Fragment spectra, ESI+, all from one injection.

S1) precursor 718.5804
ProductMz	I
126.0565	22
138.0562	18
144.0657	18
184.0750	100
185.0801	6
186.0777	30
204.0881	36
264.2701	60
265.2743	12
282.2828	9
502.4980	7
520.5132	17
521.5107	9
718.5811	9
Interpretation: By mass alone: 144.0657 C6H10NO3+, 138.0562 C7H8NO2+, 126.0565 C6H8NO2+. No formula scored well. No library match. RT 557 s.

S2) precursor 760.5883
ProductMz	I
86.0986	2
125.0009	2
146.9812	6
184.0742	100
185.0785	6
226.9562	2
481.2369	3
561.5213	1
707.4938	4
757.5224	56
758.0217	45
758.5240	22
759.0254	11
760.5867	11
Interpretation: Lipid PC 34:1 (C42H82NO8P, [M+H]+); chains and positions are not fixed. Some main peaks are unassigned, so the spectrum may be mixed. RT 589 s.

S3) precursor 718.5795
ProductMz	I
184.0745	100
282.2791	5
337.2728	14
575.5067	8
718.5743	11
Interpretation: A weak lead: PC O-32:1, C40H80NO7P, [M+H]+. This scan alone may not settle the call. RT 592 s.
Fragment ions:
- 184.0745 C5H15NO4P+
- 575.5067 C37H67O4+
- 718.5743 precursor

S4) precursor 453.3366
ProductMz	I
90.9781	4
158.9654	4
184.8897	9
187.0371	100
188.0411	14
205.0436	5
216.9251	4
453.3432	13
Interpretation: Ion formula probably C28H46NaO3+. RT 638 s.
Structure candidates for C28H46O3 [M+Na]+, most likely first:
- Cc1c(O)cc2c(c1C=O)OC(C)(CCCC(C)CCCC(C)CCCC(C)C)CC2 (0.11)
- Cc1cc(O)c(C=O)c2c1OC(C)(CCCC(C)CCCC(C)CCCC(C)C)CC2 (0.10)
- CC(=O)c1c(O)ccc2c1OC(C)(CCCC(C)CCCC(C)CCCC(C)C)CC2 (0.06)
- CC(=O)c1cc2c(cc1O)OC(C)(CCCC(C)CCCC(C)CCCC(C)C)CC2 (0.04)
- something else (0.69)
Fragment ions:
- 187.0371 C9H8NaO3+

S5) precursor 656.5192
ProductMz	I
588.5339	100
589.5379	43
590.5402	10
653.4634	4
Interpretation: Likely inorganic or metal-containing ion. RT 724 s.

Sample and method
Source given for the study: food metagenome
Acquired on: maXis
Sample metadata: strain: Kroger brand; extract: ethanol-water (19:1); material: ground meat; method: C18 RP-UHPLC, positive ESI, maXis Impact
Title: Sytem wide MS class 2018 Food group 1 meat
